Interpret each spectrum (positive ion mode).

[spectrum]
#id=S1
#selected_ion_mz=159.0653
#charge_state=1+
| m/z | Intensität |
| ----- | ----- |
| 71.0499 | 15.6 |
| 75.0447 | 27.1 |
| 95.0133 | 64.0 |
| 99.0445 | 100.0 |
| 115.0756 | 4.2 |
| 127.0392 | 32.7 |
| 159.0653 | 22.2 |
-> C7H11O4+; most likely C7H10O4 as [M+H]+. No structure assigned. RT 479 s.
Possible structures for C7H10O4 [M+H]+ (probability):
- COC1=CC(=O)OC1(C)OC (in silico): 0.10
- methyl 1-methoxy-3-oxocyclobutane-1-carboxylate, COC(=O)C1(OC)CC(=O)C1: 0.03
- 2-(dimethoxymethyl)-2H-furan-5-one, COC(OC)C1C=CC(=O)O1: 0.03
- none of these: 0.84
Peak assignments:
- 159.0653 = C7H11O4+ precursor
- 127.0392 = C6H7O3+ (CH4O lost)
- 115.0756 = C6H11O2+ (CO2 lost)
- 99.0445 = C5H7O2+ (C2H4O2 lost)
- 95.0133 = C5H3O2+ (C2H8O2 lost)
- 75.0447 = C3H7O2+ (C4H4O2 lost)
- 71.0499 = C4H7O+ (C3H4O3 lost)

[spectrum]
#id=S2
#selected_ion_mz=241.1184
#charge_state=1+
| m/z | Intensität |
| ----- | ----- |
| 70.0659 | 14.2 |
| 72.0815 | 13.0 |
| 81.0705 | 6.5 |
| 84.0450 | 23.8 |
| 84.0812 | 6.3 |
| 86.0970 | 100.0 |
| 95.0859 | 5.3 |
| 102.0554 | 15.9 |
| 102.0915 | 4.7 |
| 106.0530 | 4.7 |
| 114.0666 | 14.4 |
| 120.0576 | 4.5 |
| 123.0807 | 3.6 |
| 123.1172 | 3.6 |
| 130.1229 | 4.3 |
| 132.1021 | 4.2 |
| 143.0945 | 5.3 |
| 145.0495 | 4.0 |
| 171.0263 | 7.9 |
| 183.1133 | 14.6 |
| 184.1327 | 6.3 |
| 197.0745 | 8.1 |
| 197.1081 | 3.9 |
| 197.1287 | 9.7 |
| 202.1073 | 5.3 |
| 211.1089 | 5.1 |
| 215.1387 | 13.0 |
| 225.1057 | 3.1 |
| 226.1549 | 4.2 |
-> C11H17N2O4+; most likely C11H16N2O4 as [M+H]+. No structure assigned. Likely class: Carboxylic acids and derivatives. RT 482 s.
Peak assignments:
- 211.1089 = C10H15N2O3+ (CH2O lost)
- 202.1073 = C9H16NO4+ (C2HN lost)
- 197.1287 = C10H17N2O2+ (CO2 lost)
- 183.1133 = C9H15N2O2+ (C2H2O2 lost)
- 145.0495 = C6H9O4+ (C5H8N2 lost)
- 132.1021 = C6H14NO2+ (C5H3NO2 lost)
- 102.0915 = C5H12NO+ (C6H5NO3 lost)
- 102.0554 = C4H8NO2+ (C7H9NO2 lost)
- 95.0859 = C7H11+ (C4H6N2O4 lost)
- 86.0970 = C5H12N+ (C6H5NO4 lost)
- 84.0812 = C5H10N+ (C6H7NO4 lost)
- 84.0450 = C4H6NO+ (C7H11NO3 lost)
- 81.0705 = C6H9+ (C5H8N2O4 lost)
- 72.0815 = C4H10N+ (C7H7NO4 lost)
- 70.0659 = C4H8N+ (C7H9NO4 lost)

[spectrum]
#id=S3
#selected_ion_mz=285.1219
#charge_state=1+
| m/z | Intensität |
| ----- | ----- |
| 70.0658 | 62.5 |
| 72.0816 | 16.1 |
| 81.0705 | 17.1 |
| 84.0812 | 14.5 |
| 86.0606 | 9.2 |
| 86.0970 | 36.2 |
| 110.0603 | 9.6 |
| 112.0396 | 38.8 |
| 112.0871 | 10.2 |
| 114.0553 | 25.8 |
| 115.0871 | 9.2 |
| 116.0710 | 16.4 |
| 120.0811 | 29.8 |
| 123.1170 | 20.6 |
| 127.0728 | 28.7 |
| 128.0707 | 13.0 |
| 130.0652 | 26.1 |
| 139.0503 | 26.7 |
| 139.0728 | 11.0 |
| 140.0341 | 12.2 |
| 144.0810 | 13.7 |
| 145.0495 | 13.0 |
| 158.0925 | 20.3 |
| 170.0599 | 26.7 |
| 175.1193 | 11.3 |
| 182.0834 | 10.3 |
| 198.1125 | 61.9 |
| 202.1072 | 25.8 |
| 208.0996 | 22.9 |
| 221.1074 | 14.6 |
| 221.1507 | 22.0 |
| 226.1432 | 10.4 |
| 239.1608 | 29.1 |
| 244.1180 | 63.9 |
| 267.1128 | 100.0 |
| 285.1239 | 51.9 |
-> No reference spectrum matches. Formula: undetermined. Mass differences fit H2O to 267.1128, CH2O2 + H2O to 221.1074. Low-mass fragments fit 144.0810 C10H10N+, 140.0341 C6H6NO3+, 139.0503 C6H7N2O2+, 130.0652 C9H8N+, 128.0707 C6H10NO2+, 123.1170 C9H15+, 120.0811 C8H10N+, 116.0710 C5H10NO2+, 115.0871 C5H11N2O+, 114.0553 C5H8NO2+, 112.0871 C5H10N3+, 112.0396 C5H6NO2+, 110.0603 C6H8NO+, 86.0970 C5H12N+, 86.0606 C4H8NO+, 84.0812 C5H10N+, 81.0705 C6H9+. Possible markers: 130.0652 (indole methylene), 120.0811 (phenylalanine immonium), 86.0970 (leucine or isoleucine immonium). RT 483 s.

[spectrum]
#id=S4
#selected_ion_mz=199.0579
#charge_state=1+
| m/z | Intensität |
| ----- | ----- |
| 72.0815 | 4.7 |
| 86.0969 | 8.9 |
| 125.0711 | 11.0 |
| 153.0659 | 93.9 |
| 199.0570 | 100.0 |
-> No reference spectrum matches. Formula: undetermined. Low-mass fragments fit 153.0659 C7H9N2O2+, 125.0711 C6H9N2O+. RT 479 s.

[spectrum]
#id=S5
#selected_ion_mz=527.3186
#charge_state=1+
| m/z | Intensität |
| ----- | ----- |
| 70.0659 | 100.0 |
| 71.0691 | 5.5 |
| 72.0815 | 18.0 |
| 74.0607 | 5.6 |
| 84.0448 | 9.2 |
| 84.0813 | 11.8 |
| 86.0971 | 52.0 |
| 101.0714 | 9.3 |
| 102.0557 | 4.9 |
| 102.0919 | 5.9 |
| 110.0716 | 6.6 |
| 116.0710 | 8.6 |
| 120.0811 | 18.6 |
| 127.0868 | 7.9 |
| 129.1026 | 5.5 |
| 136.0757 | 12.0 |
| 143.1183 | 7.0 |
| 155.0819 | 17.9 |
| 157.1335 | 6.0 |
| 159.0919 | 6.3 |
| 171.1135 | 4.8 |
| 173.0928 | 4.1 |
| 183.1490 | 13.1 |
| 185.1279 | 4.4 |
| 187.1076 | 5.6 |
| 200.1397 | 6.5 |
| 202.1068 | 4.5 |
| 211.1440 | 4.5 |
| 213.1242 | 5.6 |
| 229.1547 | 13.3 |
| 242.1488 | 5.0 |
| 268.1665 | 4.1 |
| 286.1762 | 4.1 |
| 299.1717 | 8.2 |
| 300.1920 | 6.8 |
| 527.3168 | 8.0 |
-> Ion formula probably C24H43N6O7+. This spectrum alone may not be enough to confirm it. RT 481 s.
Peak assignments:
- 527.3168 = C24H43N6O7+ precursor
- 300.1920 = C14H26N3O4+
- 299.1717 = C13H23N4O4+
- 286.1762 = C13H24N3O4+
- 268.1665 = C13H22N3O3+
- 229.1547 = C11H21N2O3+
- 213.1242 = C10H17N2O3+
- 211.1440 = C11H19N2O2+
- 200.1397 = C9H18N3O2+
- 187.1076 = C8H15N2O3+
- 185.1279 = C9H17N2O2+
- 183.1490 = C10H19N2O+
- 173.0928 = C7H13N2O3+
- 171.1135 = C8H15N2O2+
- 159.0919 = C10H11N2+
- 157.1335 = C8H17N2O+
- 155.0819 = C7H11N2O2+
- 143.1183 = C7H15N2O+
- 136.0757 = C8H10NO+
- 129.1026 = C6H13N2O+
- 127.0868 = C6H11N2O+
- 120.0811 = C8H10N+
- 116.0710 = C5H10NO2+
- 110.0716 = C5H8N3+
- 102.0919 = C5H12NO+
- 102.0557 = C4H8NO2+
- 101.0714 = C4H9N2O+
- 86.0971 = C5H12N+
- 84.0813 = C5H10N+
- 84.0448 = C4H6NO+
- 74.0607 = C3H8NO+
- 72.0815 = C4H10N+
- 70.0659 = C4H8N+

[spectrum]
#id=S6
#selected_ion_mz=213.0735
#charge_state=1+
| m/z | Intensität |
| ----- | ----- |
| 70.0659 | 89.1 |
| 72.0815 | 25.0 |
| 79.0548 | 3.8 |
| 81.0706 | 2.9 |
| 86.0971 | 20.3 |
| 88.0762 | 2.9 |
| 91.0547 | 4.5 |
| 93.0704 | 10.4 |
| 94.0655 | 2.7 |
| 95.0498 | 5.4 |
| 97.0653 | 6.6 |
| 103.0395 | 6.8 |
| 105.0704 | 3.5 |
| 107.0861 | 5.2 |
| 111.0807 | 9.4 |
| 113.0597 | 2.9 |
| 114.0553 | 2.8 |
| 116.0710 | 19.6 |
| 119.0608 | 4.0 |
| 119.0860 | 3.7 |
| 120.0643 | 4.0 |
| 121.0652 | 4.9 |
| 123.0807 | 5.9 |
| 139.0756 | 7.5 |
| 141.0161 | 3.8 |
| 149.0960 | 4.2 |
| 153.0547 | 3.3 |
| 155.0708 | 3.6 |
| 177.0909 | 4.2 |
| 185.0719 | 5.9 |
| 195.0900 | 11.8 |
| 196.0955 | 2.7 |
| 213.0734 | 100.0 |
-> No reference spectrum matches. Formula: undetermined. Low-mass fragments fit 111.0807 C7H11O+, 103.0395 C4H7O3+, 97.0653 C6H9O+. RT 481 s.

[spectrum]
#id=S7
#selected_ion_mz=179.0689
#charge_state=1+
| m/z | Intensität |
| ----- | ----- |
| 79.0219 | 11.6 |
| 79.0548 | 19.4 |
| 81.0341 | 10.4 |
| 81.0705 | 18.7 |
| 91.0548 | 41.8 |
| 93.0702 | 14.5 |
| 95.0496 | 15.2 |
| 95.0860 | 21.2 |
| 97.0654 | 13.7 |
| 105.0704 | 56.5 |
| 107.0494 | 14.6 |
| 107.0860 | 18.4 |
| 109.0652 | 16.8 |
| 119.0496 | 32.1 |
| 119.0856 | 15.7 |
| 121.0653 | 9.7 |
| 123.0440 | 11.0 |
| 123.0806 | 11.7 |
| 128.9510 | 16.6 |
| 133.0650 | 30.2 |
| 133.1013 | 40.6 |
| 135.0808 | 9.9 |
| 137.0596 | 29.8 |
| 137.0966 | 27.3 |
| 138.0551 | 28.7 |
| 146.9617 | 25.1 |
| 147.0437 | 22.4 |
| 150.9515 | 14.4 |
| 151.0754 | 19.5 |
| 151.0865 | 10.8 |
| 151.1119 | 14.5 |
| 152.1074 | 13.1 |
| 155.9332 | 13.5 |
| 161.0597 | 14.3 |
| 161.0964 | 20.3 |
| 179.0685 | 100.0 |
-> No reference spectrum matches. Formula: undetermined. Mass differences fit H2O to 161.0597, CO to 151.0754, CH4O to 147.0437, C2H2O to 137.0596. Low-mass fragments fit 138.0551 C7H8NO2+, 135.0808 C9H11O+, 123.0806 C8H11O+, 123.0440 C7H7O2+, 121.0653 C8H9O+, 119.0856 C9H11+, 109.0652 C7H9O+, 107.0860 C8H11+, 107.0494 C7H7O+, 105.0704 C8H9+, 97.0654 C6H9O+, 95.0860 C7H11+, 95.0496 C6H7O+, 93.0702 C7H9+, 91.0548 C7H7+, 81.0705 C6H9+, 81.0341 C5H5O+, 79.0548 C6H7+. Possible markers: 91.0548 (benzyl or tropylium). RT 478 s.

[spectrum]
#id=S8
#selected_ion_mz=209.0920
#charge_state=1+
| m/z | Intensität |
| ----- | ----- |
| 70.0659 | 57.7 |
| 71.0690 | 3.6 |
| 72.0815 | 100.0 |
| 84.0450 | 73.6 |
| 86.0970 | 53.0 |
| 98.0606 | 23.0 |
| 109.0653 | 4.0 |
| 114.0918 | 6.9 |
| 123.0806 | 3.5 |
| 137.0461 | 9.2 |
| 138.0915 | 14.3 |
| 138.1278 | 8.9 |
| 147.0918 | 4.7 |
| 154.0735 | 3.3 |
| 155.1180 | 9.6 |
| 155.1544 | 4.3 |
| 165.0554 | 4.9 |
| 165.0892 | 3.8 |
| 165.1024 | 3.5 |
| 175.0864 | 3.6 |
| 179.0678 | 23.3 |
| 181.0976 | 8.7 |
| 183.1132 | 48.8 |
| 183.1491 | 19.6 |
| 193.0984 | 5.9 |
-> Ion formula probably C10H13N2O3+. RT 480 s.
Peak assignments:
- 181.0976 = C9H13N2O2+ (CO lost)
- 165.0554 = C9H9O3+ (CH4N2 lost)
- 147.0918 = C9H11N2+ (CH2O3 lost)
- 138.0915 = C8H12NO+ (C2HNO2 lost)
- 98.0606 = C5H8NO+ (C5H5NO2 lost)
- 84.0450 = C4H6NO+ (C6H7NO2 lost)
- 72.0815 = C4H10N+ (C6H3NO3 lost)
- 70.0659 = C4H8N+ (C6H5NO3 lost)

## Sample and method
Listed for the study as a whole: Fungi, Bacteria, Eukaryota
Preparation in this study: Sediment extracts analysed by UHPLC coupled to Q Exactive Orbitrap mass spectrometer.
Study design: Ocean sediments from the Arctic and the Gulf of Maine were profiled by untargeted metabolomics. The runs are single environmental samples with no treatment groups.
Material: ocean sediment
Method: UHPLC Q Exactive Orbitrap
Title: Ocean Sediments
